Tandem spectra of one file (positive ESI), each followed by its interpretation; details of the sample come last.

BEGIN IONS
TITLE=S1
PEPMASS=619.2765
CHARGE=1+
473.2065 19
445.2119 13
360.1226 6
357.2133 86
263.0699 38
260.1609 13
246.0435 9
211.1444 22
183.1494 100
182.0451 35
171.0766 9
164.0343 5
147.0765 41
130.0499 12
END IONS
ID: Ion formula probably C25H43N6O10S+. Confidence 0.56. Retention 125 s.
Fragment ions: m/z 130.0499 C5H8NO3+; m/z 147.0765 C5H11N2O3+; m/z 164.0343 C8H6NO3+; m/z 171.0766 C7H11N2O3+; m/z 182.0451 C8H8NO4+; m/z 183.1494 C10H19N2O+; m/z 211.1444 C11H19N2O2+; m/z 246.0435 C9H12NO5S+; m/z 260.1609 C11H22N3O4+; m/z 360.1226 C14H22N3O6S+; m/z 473.2065 C20H33N4O7S+ (loss of C5H10N2O3)

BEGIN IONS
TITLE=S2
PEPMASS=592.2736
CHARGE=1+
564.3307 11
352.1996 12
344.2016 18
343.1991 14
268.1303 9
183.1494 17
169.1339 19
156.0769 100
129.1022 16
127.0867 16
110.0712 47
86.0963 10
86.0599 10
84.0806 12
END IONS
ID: C26H38N7O9+; most likely C26H37N7O9 as [M+H]+. No structure assigned. Likely class: Polypeptides. Confidence 0.89. Retention 126 s.
Fragment ions: m/z 84.0806 C5H10N+; m/z 86.0599 C4H8NO+; m/z 86.0963 C5H12N+; m/z 110.0712 C5H8N3+; m/z 127.0867 C6H11N2O+; m/z 129.1022 C6H13N2O+; m/z 156.0769 C6H10N3O2+; m/z 169.1339 C9H17N2O+; m/z 183.1494 C10H19N2O+
Candidates for C26H37N7O9 [M+H]+, with the chance of each: CC(C)C(NC(=O)C1CCCN1C(=O)C(CCC(=O)O)NC(=O)C1CCC(=O)N1)C(=O)NC(Cc1cnc[nH]1)C(=O)O (in silico) (17%); none of these (83%)

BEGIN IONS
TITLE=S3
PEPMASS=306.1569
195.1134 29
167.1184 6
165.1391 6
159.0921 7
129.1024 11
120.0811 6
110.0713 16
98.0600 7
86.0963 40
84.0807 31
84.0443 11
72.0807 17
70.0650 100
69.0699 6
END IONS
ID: Ion formula probably C14H20N5O3+. A better scan would help confirm this. Confidence 0.63. Retention 126 s.
Fragment ions: m/z 69.0699 C5H9+; m/z 70.0650 C4H8N+; m/z 72.0807 C4H10N+; m/z 84.0443 C4H6NO+; m/z 84.0807 C5H10N+; m/z 86.0963 C5H12N+; m/z 98.0600 C5H8NO+; m/z 110.0713 C5H8N3+ (loss of C9H12N2O3); m/z 120.0811 C8H10N+ (loss of C6H10N4O3); m/z 129.1024 C6H13N2O+ (loss of C8H7N3O2); m/z 159.0921 C10H11N2+ (loss of C4H9N3O3); m/z 165.1391 C10H17N2+ (loss of C4H3N3O3); m/z 167.1184 C9H15N2O+ (loss of C5H5N3O2); m/z 195.1134 C10H15N2O2+ (loss of C4H5N3O)

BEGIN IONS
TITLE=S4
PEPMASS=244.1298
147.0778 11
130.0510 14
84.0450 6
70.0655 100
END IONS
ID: [M+H]+ of C10H17N3O4; probably Pro-Gln, NC(=O)CCC(NC(=O)C1CCCN1)C(=O)O or a near isomer. Likely class: Carboxylic acids and derivatives. Confidence 0.86. Retention 127 s.
Fragment ions: m/z 70.0655 C4H8N+ (loss of C6H10N2O4); m/z 84.0450 C4H6NO+ (loss of C6H12N2O3)
Candidates for C10H17N3O4 [M+H]+, with the chance of each: Pro-Gln, NC(=O)CCC(NC(=O)C1CCCN1)C(=O)O (41%); none of these (59%)

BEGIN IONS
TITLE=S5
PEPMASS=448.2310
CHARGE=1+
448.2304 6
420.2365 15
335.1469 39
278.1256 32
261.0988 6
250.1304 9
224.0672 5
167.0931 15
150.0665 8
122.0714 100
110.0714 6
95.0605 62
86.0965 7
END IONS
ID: Precursor loses CO to 420.2365. Fragments with one fitting formula: 167.0931 C7H11N4O+, 122.0714 C6H8N3+, 110.0714 C5H8N3+, 95.0605 C5H7N2+, 86.0965 C5H12N+. Retention 128 s.

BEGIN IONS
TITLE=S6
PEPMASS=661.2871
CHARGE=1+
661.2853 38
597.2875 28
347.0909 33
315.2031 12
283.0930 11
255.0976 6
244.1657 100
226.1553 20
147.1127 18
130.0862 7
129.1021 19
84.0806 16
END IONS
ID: C27H45N6O11S+; most likely C27H44N6O11S as [M+H]+. No structure assigned. Likely class: Polypeptides. Confidence 0.84. Retention 128 s.
Fragment ions: m/z 84.0806 C5H10N+; m/z 129.1021 C6H13N2O+; m/z 130.0862 C6H12NO2+; m/z 147.1127 C6H15N2O2+; m/z 226.1553 C11H20N3O2+; m/z 244.1657 C11H22N3O3+; m/z 255.0976 C11H15N2O5+; m/z 315.2031 C14H27N4O4+; m/z 597.2875 C26H41N6O10+ (loss of CH4OS); m/z 661.2853 C27H45N6O11S+ (precursor)

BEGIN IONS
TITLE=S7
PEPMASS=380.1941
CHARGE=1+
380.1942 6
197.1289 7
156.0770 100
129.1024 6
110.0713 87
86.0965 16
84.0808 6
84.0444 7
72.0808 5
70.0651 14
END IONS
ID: Ion formula probably C17H26N5O5+. Confidence 0.84. Retention 129 s.
Fragment ions: m/z 70.0651 C4H8N+; m/z 72.0808 C4H10N+; m/z 84.0444 C4H6NO+; m/z 84.0808 C5H10N+; m/z 86.0965 C5H12N+; m/z 110.0713 C5H8N3+; m/z 129.1024 C6H13N2O+; m/z 156.0770 C6H10N3O2+; m/z 197.1289 C10H17N2O2+ (loss of C7H9N3O3); m/z 380.1942 C17H26N5O5+ (precursor)

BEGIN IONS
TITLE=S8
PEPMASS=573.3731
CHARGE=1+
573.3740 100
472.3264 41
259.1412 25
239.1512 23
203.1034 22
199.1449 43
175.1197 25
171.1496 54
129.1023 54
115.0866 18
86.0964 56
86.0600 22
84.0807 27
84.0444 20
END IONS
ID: Fragments with one fitting formula: 171.1496 C9H19N2O+, 129.1023 C6H13N2O+, 115.0866 C5H11N2O+, 86.0964 C5H12N+, 86.0600 C4H8NO+, 84.0807 C5H10N+, 84.0444 C4H6NO+. Commonly read as 86.0964 (leucine or isoleucine immonium), 84.0807 (lysine or pipecolate immonium), 84.0444 (glutamate or glutamine fragment), though other structures fit. Retention 129 s.

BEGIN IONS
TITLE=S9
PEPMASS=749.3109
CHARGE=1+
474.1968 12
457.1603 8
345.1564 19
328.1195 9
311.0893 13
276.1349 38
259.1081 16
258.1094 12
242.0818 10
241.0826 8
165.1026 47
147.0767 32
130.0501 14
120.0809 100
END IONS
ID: C32H45N8O13+; most likely C32H44N8O13 as [M+H]+. No structure assigned. Confidence 0.88. Retention 130 s.
Fragment ions: m/z 120.0809 C8H10N+; m/z 130.0501 C5H8NO3+; m/z 147.0767 C5H11N2O3+; m/z 165.1026 C9H13N2O+; m/z 242.0818 C14H12NO3+; m/z 259.1081 C14H15N2O3+; m/z 276.1349 C14H18N3O3+; m/z 311.0893 C14H11N6O3+; m/z 328.1195 C19H14N5O+; m/z 457.1603 C23H25N2O8+
Candidates, with the chance of each: C=C(NC(=O)C(CCC(N)=O)NC(=O)C(N)Cc1ccccc1)C(=O)NC(CCC(=O)O)C(=O)NC(CCC(=O)O)C(=O)NC(CCC(N)=O)C(=O)O as [M+H]+ (in silico) (16%); NC(=O)CCC(NC(=O)C(CCC(=O)O)NC(=O)C(CCC(=O)O)NC(=O)C(CO)NC(=O)C(CCC(N)=O)NC(=O)C(N)Cc1ccccc1)C(=O)O as [M+H-H2O]+ (10%); none of these (74%)

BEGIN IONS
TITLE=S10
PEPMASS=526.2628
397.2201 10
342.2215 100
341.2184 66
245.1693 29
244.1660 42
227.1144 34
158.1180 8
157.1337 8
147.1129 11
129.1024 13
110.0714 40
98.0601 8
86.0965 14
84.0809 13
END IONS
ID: [M+H]+ of C22H35N7O8; a weak lead is CC(C)CC(NC(=O)CNC(=O)C(N)CCC(=O)O)C(=O)NC(Cc1cnc[nH]1)C(=O)NC(C)C(=O)O or something close to it. Confidence 0.51. Retention 130 s.
Fragment ions: m/z 84.0809 C5H10N+; m/z 86.0965 C5H12N+; m/z 98.0601 C5H8NO+; m/z 110.0714 C5H8N3+; m/z 129.1024 C6H13N2O+; m/z 147.1129 C6H15N2O2+; m/z 157.1337 C8H17N2O+; m/z 158.1180 C8H16NO2+; m/z 227.1144 C9H15N4O3+; m/z 244.1660 C11H22N3O3+; m/z 397.2201 C17H29N6O5+ (loss of C5H7NO3)
Candidates for C22H35N7O8 [M+H]+, with the chance of each: CC(C)CC(NC(=O)CNC(=O)C(N)CCC(=O)O)C(=O)NC(Cc1cnc[nH]1)C(=O)NC(C)C(=O)O (10%); none of these (90%)

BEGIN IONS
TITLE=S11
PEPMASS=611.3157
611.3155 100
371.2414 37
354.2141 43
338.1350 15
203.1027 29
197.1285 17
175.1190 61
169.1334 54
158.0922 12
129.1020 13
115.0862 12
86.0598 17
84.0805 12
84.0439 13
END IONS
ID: Fragments with one fitting formula: 169.1334 C9H17N2O+, 158.0922 C6H12N3O2+, 129.1020 C6H13N2O+, 115.0862 C5H11N2O+, 86.0598 C4H8NO+, 84.0805 C5H10N+, 84.0439 C4H6NO+. Commonly read as 84.0805 (lysine or pipecolate immonium), 84.0439 (glutamate or glutamine fragment), though other structures fit. Retention 130 s.

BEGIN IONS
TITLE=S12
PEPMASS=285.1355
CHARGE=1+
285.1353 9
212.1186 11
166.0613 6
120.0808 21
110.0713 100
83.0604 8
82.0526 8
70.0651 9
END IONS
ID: [M+H]+ of C15H16N4O2; a weak lead is CYCLO(-HIS-PHE), O=C1NC(Cc2cnc[nH]2)C(=O)NC1Cc1ccccc1 or something close to it. Likely class: Carboxylic acids and derivatives. Confidence 0.66. Retention 133 s.
Fragment ions: m/z 70.0651 C4H8N+; m/z 83.0604 C4H7N2+; m/z 110.0713 C5H8N3+ (loss of C10H9NO2); m/z 120.0808 C8H10N+ (loss of C7H7N3O2); m/z 166.0613 C7H8N3O2+ (loss of C8H9N); m/z 212.1186 C13H14N3+ (loss of C2H3NO2); m/z 285.1353 C15H17N4O2+ (precursor)
Candidates, with the chance of each: CYCLO(-HIS-PHE), O=C1NC(Cc2cnc[nH]2)C(=O)NC1Cc1ccccc1 as [M+H]+ (66%); Phe-his, NC(Cc1ccccc1)C(=O)NC(Cc1cnc[nH]1)C(=O)O as [M+H-H2O]+ (5%); none of these (29%)

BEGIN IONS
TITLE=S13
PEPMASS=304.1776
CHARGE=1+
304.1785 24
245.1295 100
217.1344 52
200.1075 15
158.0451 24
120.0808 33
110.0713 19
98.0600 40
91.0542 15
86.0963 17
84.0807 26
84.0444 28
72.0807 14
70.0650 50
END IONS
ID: [M+H]+ of C15H21N5O2; a weak lead is N=C(N)NCCCC1NC(=O)C(Cc2ccccc2)NC1=O or something close to it. Likely class: Carboxylic acids and derivatives. Confidence 0.52. Retention 133 s.
Fragment ions: m/z 70.0650 C4H8N+; m/z 72.0807 C4H10N+; m/z 84.0444 C4H6NO+; m/z 84.0807 C5H10N+; m/z 86.0963 C5H12N+; m/z 91.0542 C7H7+; m/z 98.0600 C5H8NO+; m/z 110.0713 C5H8N3+ (loss of C10H14N2O2); m/z 120.0808 C8H10N+ (loss of C7H12N4O2); m/z 200.1075 C13H14NO+ (loss of C2H8N4O); m/z 217.1344 C13H17N2O+ (loss of C2H5N3O); m/z 245.1295 C14H17N2O2+ (loss of CH5N3); m/z 304.1785 C15H22N5O2+ (precursor)
Candidates for C15H21N5O2 [M+H]+, with the chance of each: N=C(N)NCCCC1NC(=O)C(Cc2ccccc2)NC1=O (52%); CC1(CCNC(=N)N)NC(=O)C(Cc2ccccc2)NC1=O (in silico) (3%); none of these (45%)

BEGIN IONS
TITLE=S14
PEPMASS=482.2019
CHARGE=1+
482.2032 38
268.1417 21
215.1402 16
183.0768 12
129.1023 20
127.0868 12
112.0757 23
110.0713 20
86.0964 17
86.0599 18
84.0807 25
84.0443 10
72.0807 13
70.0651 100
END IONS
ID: Ion formula probably C19H33KN5O7+. Another ion of the same compound would help confirm this. Confidence 0.61. Retention 134 s.
Fragment ions: m/z 70.0651 C4H8N+; m/z 72.0807 C4H10N+; m/z 84.0443 C4H6NO+; m/z 84.0807 C5H10N+; m/z 86.0599 C4H8NO+; m/z 86.0964 C5H12N+; m/z 110.0713 C5H8N3+; m/z 112.0757 C6H10NO+; m/z 127.0868 C6H11N2O+; m/z 129.1023 C6H13N2O+; m/z 183.0768 C8H11N2O3+; m/z 482.2032 C19H33KN5O7+ (precursor)

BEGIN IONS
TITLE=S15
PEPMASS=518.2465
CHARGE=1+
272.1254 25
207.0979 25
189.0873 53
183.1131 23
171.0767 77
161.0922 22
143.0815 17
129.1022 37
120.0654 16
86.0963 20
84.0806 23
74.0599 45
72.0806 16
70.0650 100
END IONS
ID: C21H36N5O10+; most likely C21H35N5O10 as [M+H]+. No structure assigned. A better scan would help confirm this. Confidence 0.84. Retention 134 s.
Fragment ions: m/z 70.0650 C4H8N+; m/z 72.0806 C4H10N+; m/z 74.0599 C3H8NO+; m/z 84.0806 C5H10N+; m/z 86.0963 C5H12N+; m/z 120.0654 C4H10NO3+; m/z 129.1022 C6H13N2O+; m/z 143.0815 C6H11N2O2+; m/z 161.0922 C6H13N2O3+; m/z 171.0767 C7H11N2O3+; m/z 183.1131 C9H15N2O2+; m/z 189.0873 C7H13N2O4+; m/z 207.0979 C7H15N2O5+; m/z 272.1254 C13H20O6+•
Candidates for C21H35N5O10 [M+H]+, with the chance of each: CC(C)C(NC(=O)C1CCC(=O)N1)C(=O)NC(C(=O)NC(CO)C(=O)NC(C(=O)O)C(C)O)C(C)O (in silico) (16%); none of these (84%)

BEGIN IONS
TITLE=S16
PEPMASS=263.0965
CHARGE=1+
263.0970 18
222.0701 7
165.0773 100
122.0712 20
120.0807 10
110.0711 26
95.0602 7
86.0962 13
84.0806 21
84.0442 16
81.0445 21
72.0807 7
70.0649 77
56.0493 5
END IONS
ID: Ion formula probably C12H15N4OS+. Confidence 0.59. Retention 135 s.
Fragment ions: m/z 56.0493 C3H6N+; m/z 70.0649 C4H8N+ (loss of C8H7N3OS); m/z 72.0807 C4H10N+ (loss of C8H5N3OS); m/z 81.0445 C4H5N2+ (loss of C8H10N2OS); m/z 84.0442 C4H6NO+ (loss of C8H9N3S); m/z 84.0806 C5H10N+ (loss of C7H5N3OS); m/z 95.0602 C5H7N2+ (loss of C7H8N2OS); m/z 110.0711 C5H8N3+ (loss of C7H7NOS); m/z 120.0807 C8H10N+ (loss of C4H5N3OS); m/z 122.0712 C6H8N3+ (loss of C6H7NOS); m/z 165.0773 C7H9N4O+ (loss of C5H6S); m/z 222.0701 C10H12N3OS+ (loss of C2H3N); m/z 263.0970 C12H15N4OS+ (precursor)

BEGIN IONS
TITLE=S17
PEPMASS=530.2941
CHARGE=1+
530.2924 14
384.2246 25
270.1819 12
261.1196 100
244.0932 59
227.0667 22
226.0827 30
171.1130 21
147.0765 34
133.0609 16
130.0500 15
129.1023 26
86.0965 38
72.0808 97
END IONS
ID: [M+H]+ of C22H39N7O8; a weak lead is CCC(C)C(N)C(=O)NCC(=O)NC(C(=O)NC(CC(N)=O)C(=O)NC(CCC(N)=O)C(=O)O)C(C)C or something close to it. Likely class: Polypeptides. Confidence 0.51. Retention 135 s.
Fragment ions: m/z 72.0808 C4H10N+; m/z 86.0965 C5H12N+; m/z 129.1023 C6H13N2O+; m/z 130.0500 C5H8NO3+; m/z 133.0609 C4H9N2O3+; m/z 147.0765 C5H11N2O3+; m/z 171.1130 C8H15N2O2+; m/z 227.0667 C9H11N2O5+; m/z 244.0932 C9H14N3O5+; m/z 261.1196 C9H17N4O5+; m/z 270.1819 C13H24N3O3+; m/z 384.2246 C17H30N5O5+ (loss of C5H10N2O3); m/z 530.2924 C22H40N7O8+ (precursor)
Candidates for C22H39N7O8 [M+H]+, with the chance of each: CCC(C)C(N)C(=O)NCC(=O)NC(C(=O)NC(CC(N)=O)C(=O)NC(CCC(N)=O)C(=O)O)C(C)C (11%); CC(C)CC(N)C(=O)NCC(=O)NC(C(=O)NC(CC(N)=O)C(=O)NC(CCC(N)=O)C(=O)O)C(C)C (in silico) (3%); none of these (86%)

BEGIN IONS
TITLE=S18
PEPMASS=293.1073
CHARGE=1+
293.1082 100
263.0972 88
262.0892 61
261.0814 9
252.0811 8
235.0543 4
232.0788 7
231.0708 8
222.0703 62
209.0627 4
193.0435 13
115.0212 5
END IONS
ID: Precursor loses CH2O to 263.0972, CH4O to 261.0814. Formula candidates: C13H17N4O2S+ (score 0.77, explains 100%). The first would be C13H16N4O2S as [M+H]+. If C13H17N4O2S+: fragments: 263.0972 C12H15N4OS+, 261.0814 C12H13N4OS+, 252.0811 C11H14N3O2S+, 235.0543 C11H11N2O2S+, 231.0708 C11H11N4S+, 222.0703 C10H12N3OS+, 209.0627 C11H13O2S+, 193.0435 C9H9N2OS+, 115.0212 C5H7OS+. Retention 135 s.

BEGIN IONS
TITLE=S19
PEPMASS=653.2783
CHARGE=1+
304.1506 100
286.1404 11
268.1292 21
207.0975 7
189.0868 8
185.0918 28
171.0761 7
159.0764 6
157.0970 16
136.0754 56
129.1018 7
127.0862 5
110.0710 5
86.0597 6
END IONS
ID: Fragments with one fitting formula: 171.0761 C7H11N2O3+, 159.0764 C6H11N2O3+, 157.0970 C7H13N2O2+, 86.0597 C4H8NO+. Retention 136 s.

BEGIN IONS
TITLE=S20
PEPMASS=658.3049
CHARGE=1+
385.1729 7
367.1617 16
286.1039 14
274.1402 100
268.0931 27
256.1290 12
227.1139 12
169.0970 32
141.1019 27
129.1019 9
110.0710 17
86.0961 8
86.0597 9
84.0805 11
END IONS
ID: Ion formula probably C27H44N7O12+. A better scan would help confirm this. Confidence 0.79. Retention 136 s.
Fragment ions: m/z 84.0805 C5H10N+; m/z 86.0597 C4H8NO+; m/z 86.0961 C5H12N+; m/z 110.0710 C5H8N3+; m/z 129.1019 C6H13N2O+; m/z 141.1019 C7H13N2O+; m/z 169.0970 C8H13N2O2+; m/z 227.1139 C9H15N4O3+; m/z 256.1290 C11H18N3O4+; m/z 268.0931 C11H14N3O5+; m/z 367.1617 C16H23N4O6+; m/z 385.1729 C16H25N4O7+

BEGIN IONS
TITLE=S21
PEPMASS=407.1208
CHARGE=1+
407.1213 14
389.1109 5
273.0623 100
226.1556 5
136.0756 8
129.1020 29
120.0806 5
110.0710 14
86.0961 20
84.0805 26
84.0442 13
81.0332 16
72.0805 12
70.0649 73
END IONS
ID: C17H19N4O8+; most likely C17H18N4O8 as [M+H]+. No structure assigned. Confidence 0.74. Retention 137 s.
Fragment ions: m/z 70.0649 C4H8N+; m/z 72.0805 C4H10N+; m/z 81.0332 C5H5O+; m/z 84.0442 C4H6NO+; m/z 84.0805 C5H10N+; m/z 86.0961 C5H12N+; m/z 110.0710 C5H8N3+; m/z 120.0806 C8H10N+; m/z 129.1020 C6H13N2O+; m/z 136.0756 C8H10NO+; m/z 273.0623 C12H9N4O4+ (loss of C5H10O4); m/z 389.1109 C17H17N4O7+ (loss of H2O); m/z 407.1213 C17H19N4O8+ (precursor)

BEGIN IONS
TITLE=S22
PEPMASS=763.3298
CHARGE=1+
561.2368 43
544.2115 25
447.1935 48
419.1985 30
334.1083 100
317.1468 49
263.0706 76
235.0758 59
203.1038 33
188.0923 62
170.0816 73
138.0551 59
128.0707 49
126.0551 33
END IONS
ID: Fragments with one fitting formula: 170.0816 C8H12NO3+, 138.0551 C7H8NO2+, 128.0707 C6H10NO2+, 126.0551 C6H8NO2+. Retention 137 s.

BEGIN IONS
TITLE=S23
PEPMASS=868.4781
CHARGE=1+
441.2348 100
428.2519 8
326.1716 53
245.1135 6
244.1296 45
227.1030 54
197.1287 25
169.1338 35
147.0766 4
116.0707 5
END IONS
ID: Fragments with one fitting formula: 169.1338 C9H17N2O+, 116.0707 C5H10NO2+. Retention 138 s.

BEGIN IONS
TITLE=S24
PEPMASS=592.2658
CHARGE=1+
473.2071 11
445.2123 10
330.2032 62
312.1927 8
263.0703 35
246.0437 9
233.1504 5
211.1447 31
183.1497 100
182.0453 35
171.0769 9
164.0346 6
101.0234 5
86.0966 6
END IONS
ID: Fragments with one fitting formula: 171.0769 C7H11N2O3+, 86.0966 C5H12N+. Formula candidates: C32H38N3O8+ (score 0.10, explains 96%). Retention 138 s.

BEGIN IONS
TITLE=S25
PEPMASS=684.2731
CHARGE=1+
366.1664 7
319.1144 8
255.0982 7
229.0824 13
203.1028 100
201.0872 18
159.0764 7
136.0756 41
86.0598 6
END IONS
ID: Fragments with one fitting formula: 159.0764 C6H11N2O3+, 136.0756 C8H10NO+, 86.0598 C4H8NO+. Commonly read as 136.0756 (tyrosine immonium), though other structures fit. Formula candidates: C29H42N5O14+ (score 0.16, explains 100%). Retention 139 s.

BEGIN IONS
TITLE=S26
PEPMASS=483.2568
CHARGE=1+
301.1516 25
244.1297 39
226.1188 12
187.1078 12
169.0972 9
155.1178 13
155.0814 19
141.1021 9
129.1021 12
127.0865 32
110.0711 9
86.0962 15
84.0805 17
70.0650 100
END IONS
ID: C21H35N6O7+; most likely C21H34N6O7 as [M+H]+. No structure assigned. Confidence 0.82. Retention 139 s.
Fragment ions: m/z 70.0650 C4H8N+; m/z 84.0805 C5H10N+; m/z 86.0962 C5H12N+; m/z 110.0711 C5H8N3+; m/z 127.0865 C6H11N2O+; m/z 129.1021 C6H13N2O+; m/z 141.1021 C7H13N2O+; m/z 155.0814 C7H11N2O2+; m/z 155.1178 C8H15N2O+; m/z 169.0972 C8H13N2O2+; m/z 187.1078 C8H15N2O3+; m/z 226.1188 C10H16N3O3+; m/z 244.1297 C10H18N3O4+; m/z 301.1516 C12H21N4O5+ (loss of C9H14N2O2)

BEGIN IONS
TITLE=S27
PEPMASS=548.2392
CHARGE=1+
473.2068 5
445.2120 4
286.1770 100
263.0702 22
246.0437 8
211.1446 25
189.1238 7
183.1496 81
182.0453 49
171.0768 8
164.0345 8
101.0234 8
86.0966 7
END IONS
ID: Ion formula probably C22H38N5O9S+. Confidence 0.56. Retention 139 s.
Fragment ions: m/z 86.0966 C5H12N+; m/z 101.0234 C4H5O3+; m/z 164.0345 C8H6NO3+; m/z 171.0768 C7H11N2O3+; m/z 183.1496 C10H19N2O+; m/z 189.1238 C8H17N2O3+; m/z 211.1446 C11H19N2O2+; m/z 286.1770 C13H24N3O4+; m/z 445.2120 C19H33N4O6S+ (loss of C3H5NO3); m/z 473.2068 C20H33N4O7S+ (loss of C2H5NO2)

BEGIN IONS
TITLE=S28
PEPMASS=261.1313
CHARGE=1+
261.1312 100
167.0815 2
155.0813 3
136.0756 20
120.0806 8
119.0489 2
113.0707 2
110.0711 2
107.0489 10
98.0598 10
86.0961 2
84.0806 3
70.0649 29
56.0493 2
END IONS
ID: Fragments with one fitting formula: 167.0815 C8H11N2O2+, 155.0813 C7H11N2O2+, 136.0756 C8H10NO+, 120.0806 C8H10N+, 113.0707 C5H9N2O+, 110.0711 C5H8N3+, 107.0489 C7H7O+, 98.0598 C5H8NO+, 86.0961 C5H12N+, 84.0806 C5H10N+, 70.0649 C4H8N+, 56.0493 C3H6N+. Commonly read as 136.0756 (tyrosine immonium), 120.0806 (phenylalanine immonium), 70.0649 (proline immonium), though other structures fit. Formula candidates: C8H17N6O4+ (score 0.28, explains 93%). Retention 140 s.

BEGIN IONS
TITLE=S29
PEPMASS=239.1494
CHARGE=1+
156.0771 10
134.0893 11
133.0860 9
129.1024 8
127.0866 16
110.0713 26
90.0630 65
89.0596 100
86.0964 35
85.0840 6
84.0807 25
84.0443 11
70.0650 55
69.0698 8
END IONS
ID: Fragments with one fitting formula: 156.0771 C6H10N3O2+, 129.1024 C6H13N2O+, 127.0866 C6H11N2O+, 110.0713 C5H8N3+, 89.0596 C4H9O2+, 86.0964 C5H12N+, 84.0807 C5H10N+, 84.0443 C4H6NO+, 70.0650 C4H8N+. Commonly read as 110.0713 (histidine immonium), 89.0596 (polyethylene glycol unit), 86.0964 (leucine or isoleucine immonium), though other structures fit. Retention 140 s.

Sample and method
Source: Escherichia coli
MS platform: Orbitrap ID-X
This injection: extract: XAD resin; method: Orbitrap ID-X LC-MS/MS; medium: M20
Dataset: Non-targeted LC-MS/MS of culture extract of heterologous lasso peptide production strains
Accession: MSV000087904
